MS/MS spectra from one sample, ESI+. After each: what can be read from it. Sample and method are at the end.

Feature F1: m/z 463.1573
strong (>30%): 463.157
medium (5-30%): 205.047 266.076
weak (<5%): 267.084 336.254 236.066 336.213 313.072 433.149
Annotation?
[M+Na]+ of C21H28O10; best candidate, uncertain: COc1cc(C(O)C(CO)Oc2c(OC)cc(C(O)C(O)CO)cc2OC)ccc1O. (p = 0.60). Elutes at 230 s.
Peak formulas, by exact mass: 205.047 = C9H10NaO4+ | 266.076 = C11H15NaO6+• | 267.084 = C11H16NaO6+ | 463.157 = C21H28NaO10+ (precursor)
Structure candidates for C21H28O10 [M+Na]+, most likely first: COc1cc(C(O)C(CO)Oc2c(OC)cc(C(O)C(O)CO)cc2OC)ccc1O (60%) | something else (40%)

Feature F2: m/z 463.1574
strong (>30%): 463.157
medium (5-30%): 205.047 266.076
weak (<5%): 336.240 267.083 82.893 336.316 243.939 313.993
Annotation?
[M+Na]+ of C21H28O10; best candidate, uncertain: COc1cc(C(O)C(CO)Oc2c(OC)cc(C(O)C(O)CO)cc2OC)ccc1O. (p = 0.59). Elutes at 230 s.
Peak formulas, by exact mass: 205.047 = C9H10NaO4+ | 266.076 = C11H15NaO6+• | 267.083 = C11H16NaO6+ | 463.157 = C21H28NaO10+ (precursor)
Structure candidates for C21H28O10 [M+Na]+, most likely first: COc1cc(C(O)C(CO)Oc2c(OC)cc(C(O)C(O)CO)cc2OC)ccc1O (59%) | something else (41%)

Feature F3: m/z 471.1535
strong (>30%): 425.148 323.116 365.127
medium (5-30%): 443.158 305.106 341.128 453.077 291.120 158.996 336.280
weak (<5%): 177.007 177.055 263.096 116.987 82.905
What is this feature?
Precursor loses CO to 443.158, CH2O2 to 425.148. Tentative formulas, best first: C18H33O10P2+ 0.20; C23H29NaO7P+ 0.16. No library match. Elutes at 235 s.

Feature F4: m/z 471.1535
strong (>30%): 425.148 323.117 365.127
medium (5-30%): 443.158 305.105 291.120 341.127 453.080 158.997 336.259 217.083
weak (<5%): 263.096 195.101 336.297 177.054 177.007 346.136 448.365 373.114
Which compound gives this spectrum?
Precursor loses CO to 443.158, CH2O2 to 425.148. No confident formula. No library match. Elutes at 236 s.

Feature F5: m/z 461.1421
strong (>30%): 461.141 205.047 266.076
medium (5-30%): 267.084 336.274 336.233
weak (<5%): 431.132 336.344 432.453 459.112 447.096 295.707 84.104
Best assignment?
C21H26NaO10+; most likely C21H26O10 as [M+Na]+. No structure assigned. (p = 0.87). Elutes at 244 s.
Peak formulas, by exact mass: 205.047 = C9H10NaO4+ | 266.076 = C11H15NaO6+• | 267.084 = C11H16NaO6+ | 431.132 = C20H24NaO9+ (loss of CH2O) | 461.141 = C21H26NaO10+ (precursor)
Structure candidates for C21H26O10 [M+Na]+, most likely first: COc1cc(C(=O)C(CO)Oc2c(OC)cc(C(O)C(O)CO)cc2OC)ccc1O (in silico) (23%) | something else (77%)

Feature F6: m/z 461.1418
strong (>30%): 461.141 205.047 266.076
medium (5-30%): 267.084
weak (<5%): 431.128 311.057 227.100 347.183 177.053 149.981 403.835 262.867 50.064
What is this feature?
C21H26NaO10+; most likely C21H26O10 as [M+Na]+. No structure assigned. (p = 0.88). Elutes at 245 s.
Peak formulas, by exact mass: 205.047 = C9H10NaO4+ | 266.076 = C11H15NaO6+• | 267.084 = C11H16NaO6+ | 461.141 = C21H26NaO10+ (precursor)
Structure candidates for C21H26O10 [M+Na]+, most likely first: COc1cc(C(=O)C(CO)Oc2c(OC)cc(C(O)C(O)CO)cc2OC)ccc1O (in silico) (23%) | something else (77%)

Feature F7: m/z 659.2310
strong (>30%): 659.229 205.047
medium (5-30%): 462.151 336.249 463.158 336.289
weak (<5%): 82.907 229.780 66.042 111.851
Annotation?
Ion formula probably C31H40NaO14+. (p = 0.51). Elutes at 246 s.
Peak formulas, by exact mass: 205.047 = C9H10NaO4+ | 659.229 = C31H40NaO14+ (precursor)

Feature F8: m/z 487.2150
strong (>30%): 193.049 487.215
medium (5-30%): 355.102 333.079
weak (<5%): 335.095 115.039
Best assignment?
C21H36NaO11+; most likely C21H36O11 as [M+Na]+. No structure assigned. This ion alone may not settle the call. (p = 0.87). Elutes at 246 s.
Peak formulas, by exact mass: 193.049 = C10H9O4+ | 333.079 = C11H18NaO10+ | 355.102 = C14H20NaO9+ | 487.215 = C21H36NaO11+ (precursor)

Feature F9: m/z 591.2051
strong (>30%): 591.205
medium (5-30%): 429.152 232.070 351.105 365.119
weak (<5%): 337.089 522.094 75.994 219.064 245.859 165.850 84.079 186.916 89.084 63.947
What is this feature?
[M+Na]+ of C27H36O13; a weak lead is Citrusin B, COc1cc(C(O)C(CO)Oc2c(OC)cc(C=CCO)cc2OC)ccc1OC1OC(CO)C(O)C(O)C1O or something close to it. (p = 0.57). Elutes at 247 s.
Peak formulas, by exact mass: 219.064 = C10H12NaO4+ | 232.070 = C11H13NaO4+• | 337.089 = C14H18NaO8+ | 351.105 = C15H20NaO8+ | 365.119 = C16H22NaO8+ | 429.152 = C21H26NaO8+ | 591.205 = C27H36NaO13+ (precursor)
Structure candidates for C27H36O13 [M+Na]+, most likely first: Citrusin B, COc1cc(C(O)C(CO)Oc2c(OC)cc(C=CCO)cc2OC)ccc1OC1OC(CO)C(O)C(O)C1O (57%) | something else (43%)

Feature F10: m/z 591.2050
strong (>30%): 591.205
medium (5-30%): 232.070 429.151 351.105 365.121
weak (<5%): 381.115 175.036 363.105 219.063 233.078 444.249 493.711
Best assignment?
[M+Na]+ of C27H36O13; a weak lead is Citrusin B, COc1cc(C(O)C(CO)Oc2c(OC)cc(C=CCO)cc2OC)ccc1OC1OC(CO)C(O)C(O)C1O or something close to it. Likely class: Lignan glycosides. (p = 0.61). Elutes at 248 s.
Peak formulas, by exact mass: 175.036 = C8H8NaO3+ | 219.063 = C10H12NaO4+ | 232.070 = C11H13NaO4+• | 233.078 = C11H14NaO4+ | 351.105 = C15H20NaO8+ | 363.105 = C16H20NaO8+ | 365.121 = C16H22NaO8+ | 381.115 = C16H22NaO9+ | 429.151 = C21H26NaO8+ | 591.205 = C27H36NaO13+ (precursor)
Structure candidates for C27H36O13 [M+Na]+, most likely first: Citrusin B, COc1cc(C(O)C(CO)Oc2c(OC)cc(C=CCO)cc2OC)ccc1OC1OC(CO)C(O)C(O)C1O (61%) | something else (39%)

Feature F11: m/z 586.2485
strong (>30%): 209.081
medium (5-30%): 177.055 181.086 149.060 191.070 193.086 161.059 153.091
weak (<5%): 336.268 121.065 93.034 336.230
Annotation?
[M+NH4]+ of C27H36O13; a weak lead is Citrusin B, COc1cc(C(O)C(CO)Oc2c(OC)cc(C=CCO)cc2OC)ccc1OC1OC(CO)C(O)C(O)C1O or something close to it. (p = 0.52). Elutes at 248 s.
Peak formulas, by exact mass: 149.060 = C9H9O2+ | 153.091 = C9H13O2+ | 161.059 = C10H9O2+ | 177.055 = C10H9O3+ | 181.086 = C10H13O3+ | 191.070 = C11H11O3+ | 193.086 = C11H13O3+ | 209.081 = C11H13O4+
Structure candidates for C27H36O13 [M+NH4]+, most likely first: Citrusin B, COc1cc(C(O)C(CO)Oc2c(OC)cc(C=CCO)cc2OC)ccc1OC1OC(CO)C(O)C(O)C1O (30%) | Guaiacylglycerol beta-sinapyl ether 7-O-glucoside, COc1cc(C(OC2OC(CO)C(O)C(O)C2O)C(CO)Oc2c(OC)cc(C=CCO)cc2OC)ccc1O (11%) | COc1cc(C(O)C(CO)Oc2c(OC)cc(C=CCOC3OC(CO)C(O)C(O)C3O)cc2OC)ccc1O (3%) | something else (56%)

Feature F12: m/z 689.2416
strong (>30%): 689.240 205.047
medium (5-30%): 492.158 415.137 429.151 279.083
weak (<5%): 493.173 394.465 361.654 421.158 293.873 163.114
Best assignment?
C32H42NaO15+; most likely C32H42O15 as [M+Na]+. No structure assigned. (p = 0.79). Elutes at 250 s.
Peak formulas, by exact mass: 205.047 = C9H10NaO4+ | 279.083 = C12H16NaO6+ | 415.137 = C20H24NaO8+ | 429.151 = C21H26NaO8+ | 493.173 = C24H29O11+ | 689.240 = C32H42NaO15+ (precursor)
Structure candidates for C32H42O15 [M+Na]+, most likely first: COc1cc(C(O)C(CO)Oc2c(OC)cc(C(O)C(CO)Oc3c(OC)cc(C(O)C(O)CO)cc3OC)cc2OC)ccc1O (in silico) (13%) | something else (87%)

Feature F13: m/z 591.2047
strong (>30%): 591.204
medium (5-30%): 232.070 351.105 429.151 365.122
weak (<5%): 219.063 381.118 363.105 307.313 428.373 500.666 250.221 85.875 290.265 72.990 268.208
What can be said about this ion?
[M+Na]+ of C27H36O13; a weak lead is Citrusin B, COc1cc(C(O)C(CO)Oc2c(OC)cc(C=CCO)cc2OC)ccc1OC1OC(CO)C(O)C(O)C1O or something close to it. Likely class: Lignan glycosides. (p = 0.59). Elutes at 250 s.
Peak formulas, by exact mass: 72.990 = H2NaO3+ | 219.063 = C10H12NaO4+ | 232.070 = C11H13NaO4+• | 351.105 = C15H20NaO8+ | 363.105 = C16H20NaO8+ | 429.151 = C21H26NaO8+ | 591.204 = C27H36NaO13+ (precursor)
Structure candidates for C27H36O13 [M+Na]+, most likely first: Citrusin B, COc1cc(C(O)C(CO)Oc2c(OC)cc(C=CCO)cc2OC)ccc1OC1OC(CO)C(O)C(O)C1O (59%) | something else (41%)

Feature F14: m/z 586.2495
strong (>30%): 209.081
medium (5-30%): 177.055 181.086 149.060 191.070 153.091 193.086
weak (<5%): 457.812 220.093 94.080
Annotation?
[M+NH4]+ of C27H36O13; a weak lead is Citrusin B, COc1cc(C(O)C(CO)Oc2c(OC)cc(C=CCO)cc2OC)ccc1OC1OC(CO)C(O)C(O)C1O or something close to it. (p = 0.52). Elutes at 250 s.
Peak formulas, by exact mass: 149.060 = C9H9O2+ | 153.091 = C9H13O2+ | 177.055 = C10H9O3+ | 181.086 = C10H13O3+ | 191.070 = C11H11O3+ | 193.086 = C11H13O3+ | 209.081 = C11H13O4+
Structure candidates for C27H36O13 [M+NH4]+, most likely first: Citrusin B, COc1cc(C(O)C(CO)Oc2c(OC)cc(C=CCO)cc2OC)ccc1OC1OC(CO)C(O)C(O)C1O (30%) | Guaiacylglycerol beta-sinapyl ether 7-O-glucoside, COc1cc(C(OC2OC(CO)C(O)C(O)C2O)C(CO)Oc2c(OC)cc(C=CCO)cc2OC)ccc1O (11%) | COc1cc(C(O)C(CO)Oc2c(OC)cc(C=CCOC3OC(CO)C(O)C(O)C3O)cc2OC)ccc1O (3%) | something else (56%)

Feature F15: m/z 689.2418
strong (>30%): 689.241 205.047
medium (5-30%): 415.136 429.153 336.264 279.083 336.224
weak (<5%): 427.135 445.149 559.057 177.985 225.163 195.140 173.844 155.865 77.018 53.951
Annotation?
C32H42NaO15+; most likely C32H42O15 as [M+Na]+. No structure assigned. (p = 0.77). Elutes at 251 s.
Peak formulas, by exact mass: 205.047 = C9H10NaO4+ | 225.163 = C17H21+ | 279.083 = C12H16NaO6+ | 415.136 = C20H24NaO8+ | 427.135 = C21H24NaO8+ | 689.241 = C32H42NaO15+ (precursor)
Structure candidates for C32H42O15 [M+Na]+, most likely first: COc1cc(C(O)C(CO)Oc2c(OC)cc(C(O)C(CO)Oc3c(OC)cc(C(O)C(O)CO)cc3OC)cc2OC)ccc1O (in silico) (13%) | something else (87%)

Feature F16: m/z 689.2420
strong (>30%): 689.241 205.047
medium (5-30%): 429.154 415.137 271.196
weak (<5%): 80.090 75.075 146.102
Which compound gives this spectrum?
Ion formula probably C32H42NaO15+. (p = 0.69). Elutes at 252 s.
Peak formulas, by exact mass: 205.047 = C9H10NaO4+ | 689.241 = C32H42NaO15+ (precursor)

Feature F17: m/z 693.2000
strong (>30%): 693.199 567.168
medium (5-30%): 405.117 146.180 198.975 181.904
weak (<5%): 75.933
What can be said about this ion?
Ion formula probably C30H38NaO17+. (p = 0.79). Elutes at 255 s.
Peak formulas, by exact mass: 567.168 = C24H32NaO14+ | 693.199 = C30H38NaO17+ (precursor)
Structure candidates for C30H38O17 [M+Na]+, most likely first: COc1ccc(OC2OCC(OC(C)=O)C(OC3OC(COC(C)=O)C(OC(C)=O)C(OC(C)=O)C3OC(C)=O)C2OC(C)=O)cc1 (11%) | something else (89%)

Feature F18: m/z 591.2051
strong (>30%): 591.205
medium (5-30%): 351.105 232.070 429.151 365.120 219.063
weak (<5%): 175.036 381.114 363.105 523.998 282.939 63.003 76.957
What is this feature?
[M+Na]+ of C27H36O13; a weak lead is Citrusin B, COc1cc(C(O)C(CO)Oc2c(OC)cc(C=CCO)cc2OC)ccc1OC1OC(CO)C(O)C(O)C1O or something close to it. (p = 0.60). Elutes at 256 s.
Peak formulas, by exact mass: 175.036 = C8H8NaO3+ | 219.063 = C10H12NaO4+ | 232.070 = C11H13NaO4+• | 351.105 = C15H20NaO8+ | 363.105 = C16H20NaO8+ | 365.120 = C16H22NaO8+ | 381.114 = C16H22NaO9+ | 429.151 = C21H26NaO8+ | 591.205 = C27H36NaO13+ (precursor)
Structure candidates for C27H36O13 [M+Na]+, most likely first: Citrusin B, COc1cc(C(O)C(CO)Oc2c(OC)cc(C=CCO)cc2OC)ccc1OC1OC(CO)C(O)C(O)C1O (60%) | something else (40%)

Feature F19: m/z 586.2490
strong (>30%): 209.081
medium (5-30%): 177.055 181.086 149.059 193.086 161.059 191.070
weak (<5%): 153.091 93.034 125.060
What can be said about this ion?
[M+NH4]+ of C27H36O13; a weak lead is Citrusin B, COc1cc(C(O)C(CO)Oc2c(OC)cc(C=CCO)cc2OC)ccc1OC1OC(CO)C(O)C(O)C1O or something close to it. (p = 0.52). Elutes at 257 s.
Peak formulas, by exact mass: 149.059 = C9H9O2+ | 153.091 = C9H13O2+ | 161.059 = C10H9O2+ | 177.055 = C10H9O3+ | 181.086 = C10H13O3+ | 191.070 = C11H11O3+ | 193.086 = C11H13O3+ | 209.081 = C11H13O4+
Structure candidates for C27H36O13 [M+NH4]+, most likely first: Citrusin B, COc1cc(C(O)C(CO)Oc2c(OC)cc(C=CCO)cc2OC)ccc1OC1OC(CO)C(O)C(O)C1O (30%) | Guaiacylglycerol beta-sinapyl ether 7-O-glucoside, COc1cc(C(OC2OC(CO)C(O)C(O)C2O)C(CO)Oc2c(OC)cc(C=CCO)cc2OC)ccc1O (11%) | COc1cc(C(O)C(CO)Oc2c(OC)cc(C=CCOC3OC(CO)C(O)C(O)C3O)cc2OC)ccc1O (3%) | something else (56%)

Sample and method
Species: Psorothamnus spinosus
Mass spectrometer: Orbitrap Fusion
Sample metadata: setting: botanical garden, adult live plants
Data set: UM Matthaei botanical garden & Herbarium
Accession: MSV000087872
